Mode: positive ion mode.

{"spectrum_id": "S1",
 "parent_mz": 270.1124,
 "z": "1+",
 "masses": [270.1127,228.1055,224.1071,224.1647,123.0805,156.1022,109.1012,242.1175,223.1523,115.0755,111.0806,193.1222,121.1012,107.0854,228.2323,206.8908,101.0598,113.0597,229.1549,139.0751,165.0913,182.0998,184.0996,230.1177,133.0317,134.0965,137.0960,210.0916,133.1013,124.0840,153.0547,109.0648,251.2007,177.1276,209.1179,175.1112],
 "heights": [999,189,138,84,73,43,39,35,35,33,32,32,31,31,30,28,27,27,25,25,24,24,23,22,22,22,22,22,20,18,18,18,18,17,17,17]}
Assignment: Best ion formula, uncertain: C16H16NO3+. Observed at 309 s.

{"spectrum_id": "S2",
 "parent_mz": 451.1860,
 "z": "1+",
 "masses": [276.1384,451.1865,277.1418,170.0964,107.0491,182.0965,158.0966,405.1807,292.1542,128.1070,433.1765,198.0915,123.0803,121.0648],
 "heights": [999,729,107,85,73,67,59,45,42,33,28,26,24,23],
 "assignment": ["C19H18NO+","C25H27N2O6+ precursor","","C12H12N+","C7H7O+","C13H12N+","C11H12N+","C24H25N2O4+","C16H22NO4+","","","","",""]}
Assignment: Best ion formula, uncertain: C25H27N2O6+. Observed at 318 s.
Candidates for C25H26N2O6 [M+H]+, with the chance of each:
- Cc1ccc(C(=O)CC(C(=O)NC(CCC(=O)O)C(=O)O)c2c[nH]c3ccccc23)c(C)c1, p=0.11
- none of these, p=0.89

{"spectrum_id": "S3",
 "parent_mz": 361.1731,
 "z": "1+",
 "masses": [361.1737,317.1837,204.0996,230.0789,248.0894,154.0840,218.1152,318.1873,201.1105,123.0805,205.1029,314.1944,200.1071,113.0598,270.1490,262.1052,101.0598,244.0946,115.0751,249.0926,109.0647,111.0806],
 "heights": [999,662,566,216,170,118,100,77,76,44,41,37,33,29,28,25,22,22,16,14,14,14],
 "assignment": ["C17H26N2NaO5+ precursor","C16H26N2NaO3+","C10H15NNaO2+","C11H13NNaO3+","C11H15NNaO4+","C6H13NNaO2+","C11H17NNaO2+","","C8H18NaO4+","C8H11O+","","","C13H14NO+","C6H9O2+","C17H20NO2+","","","","","","",""]}
Assignment: Best ion formula, uncertain: C17H26N2NaO5+. Observed at 320 s.

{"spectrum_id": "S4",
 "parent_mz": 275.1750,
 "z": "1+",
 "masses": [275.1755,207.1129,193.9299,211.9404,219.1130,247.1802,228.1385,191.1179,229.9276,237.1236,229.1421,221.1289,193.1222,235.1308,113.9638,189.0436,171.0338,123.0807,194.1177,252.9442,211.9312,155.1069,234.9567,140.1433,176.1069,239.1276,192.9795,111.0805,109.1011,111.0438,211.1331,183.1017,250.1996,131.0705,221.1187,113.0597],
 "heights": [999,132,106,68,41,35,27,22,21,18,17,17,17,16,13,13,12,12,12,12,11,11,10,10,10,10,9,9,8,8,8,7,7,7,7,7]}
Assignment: Losses from the precursor: CO to 247.1802, C4H8 to 219.1130, C5H8 to 207.1129. Small ions: 155.1069 C9H15O2+, 140.1433 C9H18N+, 123.0807 C8H11O+, 113.0597 C6H9O2+, 111.0805 C7H11O+, 111.0438 C6H7O2+, 109.1011 C8H13+. Observed at 321 s.

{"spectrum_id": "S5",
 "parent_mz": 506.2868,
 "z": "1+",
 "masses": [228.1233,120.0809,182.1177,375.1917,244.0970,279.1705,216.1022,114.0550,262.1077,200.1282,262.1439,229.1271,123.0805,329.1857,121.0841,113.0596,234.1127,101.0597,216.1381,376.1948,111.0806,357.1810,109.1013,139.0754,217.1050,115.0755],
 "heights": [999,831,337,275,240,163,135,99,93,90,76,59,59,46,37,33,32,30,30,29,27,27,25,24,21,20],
 "assignment": ["C11H18NO4+","","C10H16NO2+","C20H27N2O5+","C14H14NO3+","C15H23N2O3+","C13H14NO2+","C5H8NO2+","C14H16NO4+","C10H18NO3+","C15H20NO3+","","C8H11O+","C19H25N2O3+","","","","","","","","","","","",""]}
Assignment: C26H40N3O7+; most likely C26H39N3O7 as [M+H]+. No structure assigned. Observed at 328 s.

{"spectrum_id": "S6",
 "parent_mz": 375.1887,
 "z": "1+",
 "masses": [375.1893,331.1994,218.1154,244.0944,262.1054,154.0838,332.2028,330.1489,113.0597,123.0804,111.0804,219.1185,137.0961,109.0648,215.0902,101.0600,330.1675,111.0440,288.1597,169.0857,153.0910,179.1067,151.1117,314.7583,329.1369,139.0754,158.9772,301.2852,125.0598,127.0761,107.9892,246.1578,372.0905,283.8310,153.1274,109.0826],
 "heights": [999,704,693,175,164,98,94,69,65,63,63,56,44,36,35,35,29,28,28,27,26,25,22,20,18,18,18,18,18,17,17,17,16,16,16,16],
 "assignment": ["C18H28N2NaO5+ precursor","C17H28N2NaO3+","C11H17NNaO2+","C12H15NNaO3+","C12H17NNaO4+","C6H13NNaO2+","","","C6H9O2+","C8H11O+","C7H11O+","","C9H13O+","C7H9O+","","C5H9O2+","C17H25NNaO4+","","","","","","","","","","","","","","","","","","",""]}
Assignment: C18H28N2NaO5+; most likely C18H28N2O5 as [M+Na]+. No structure assigned. Observed at 344 s.

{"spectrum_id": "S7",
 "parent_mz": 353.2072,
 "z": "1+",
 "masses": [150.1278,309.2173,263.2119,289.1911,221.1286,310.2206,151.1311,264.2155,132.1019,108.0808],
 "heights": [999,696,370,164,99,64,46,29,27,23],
 "assignment": ["C10H16N+","C17H29N2O3+","C16H27N2O+","C17H25N2O2+","C12H17N2O2+","","","","",""]}
Assignment: C18H29N2O5+; most likely C18H28N2O5 as [M+H]+. No structure assigned. Another ion of the same compound would help confirm this. Observed at 354 s.

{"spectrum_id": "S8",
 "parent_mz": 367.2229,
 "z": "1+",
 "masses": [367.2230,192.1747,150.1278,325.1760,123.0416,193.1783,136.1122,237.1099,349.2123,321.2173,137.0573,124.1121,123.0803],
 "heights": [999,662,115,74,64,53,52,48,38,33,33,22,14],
 "assignment": ["C19H31N2O5+ precursor","C13H22N+","C10H16N+","C16H25N2O5+","","","C9H14N+","","C19H29N2O4+","C18H29N2O3+","","",""]}
Assignment: Best ion formula, uncertain: C19H31N2O5+. Observed at 369 s.

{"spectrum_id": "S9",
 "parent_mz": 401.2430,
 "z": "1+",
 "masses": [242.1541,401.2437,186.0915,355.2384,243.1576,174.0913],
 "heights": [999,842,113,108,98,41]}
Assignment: Tentative formulas, best first: C23H33N2O4+ 0.85. The first would be C23H32N2O4 as [M+H]+. If C23H33N2O4+: peaks explained: 355.2384 C22H31N2O2+, 242.1541 C16H20NO+, 186.0915 C12H12NO+, 174.0913 C11H12NO+. Losses from the precursor: CH2O2 to 355.2384. Observed at 384 s.

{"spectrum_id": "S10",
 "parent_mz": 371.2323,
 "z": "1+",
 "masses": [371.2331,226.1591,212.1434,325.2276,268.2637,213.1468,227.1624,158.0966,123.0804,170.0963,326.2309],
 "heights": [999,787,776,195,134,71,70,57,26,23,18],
 "assignment": ["C22H31N2O3+ precursor","C16H20N+","C15H18N+","C21H29N2O+","","","","C11H12N+","","",""]}
Assignment: Best ion formula, uncertain: C22H31N2O3+. Observed at 394 s.

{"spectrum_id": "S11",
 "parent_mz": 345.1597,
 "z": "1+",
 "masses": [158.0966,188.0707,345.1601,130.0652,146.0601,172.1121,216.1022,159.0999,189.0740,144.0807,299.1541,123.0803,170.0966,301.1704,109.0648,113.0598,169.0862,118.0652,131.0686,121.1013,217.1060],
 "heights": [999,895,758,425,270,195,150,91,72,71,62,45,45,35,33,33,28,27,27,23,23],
 "assignment": ["C11H12N+","C11H10NO2+","C22H21N2O2+ precursor","C9H8N+","C9H8NO+","C12H14N+","C13H14NO2+","","","C10H10N+","C21H19N2+","C8H11O+","C12H12N+","","","","","","","",""]}
Assignment: C22H21N2O2+; most likely C22H20N2O2 as [M+H]+. No structure assigned. Observed at 416 s.

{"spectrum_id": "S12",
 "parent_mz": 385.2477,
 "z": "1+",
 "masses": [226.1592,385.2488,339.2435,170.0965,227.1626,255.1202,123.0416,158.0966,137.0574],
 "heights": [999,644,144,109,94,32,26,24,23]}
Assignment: Tentative formulas, best first: C23H33N2O3+ 0.58. The first would be C23H32N2O3 as [M+H]+. If C23H33N2O3+: peaks explained: 339.2435 C22H31N2O+, 226.1592 C16H20N+, 170.0965 C12H12N+. Observed at 445 s.

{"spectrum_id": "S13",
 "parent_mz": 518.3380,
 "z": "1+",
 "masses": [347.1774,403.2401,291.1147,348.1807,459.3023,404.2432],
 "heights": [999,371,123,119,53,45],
 "assignment": ["C20H28O3P+","C24H36O3P+","C16H20O3P+","","C28H44O3P+",""]}
Assignment: C30H49NO4P+; most likely C30H45O4P as [M+NH4]+. No structure assigned. Observed at 530 s.
Candidates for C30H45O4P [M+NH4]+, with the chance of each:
- CC(=O)OP(Oc1ccc(C(C)(C)C)cc1C(C)(C)C)Oc1ccc(C(C)(C)C)cc1C(C)(C)C (in silico), p=0.20
- none of these, p=0.80

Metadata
Organism: Bacillus sp. YR335
Mass spectrometer: Q Exactive
Strain: Bacillus sp. YR335
Medium: R2A
Method: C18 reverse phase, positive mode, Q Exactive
Extract: methanol-water (1:1)
Material: culture supernatant
Project: Populus trees 153 microbial isolates
Tags: Populus tree, Plant-microbiome
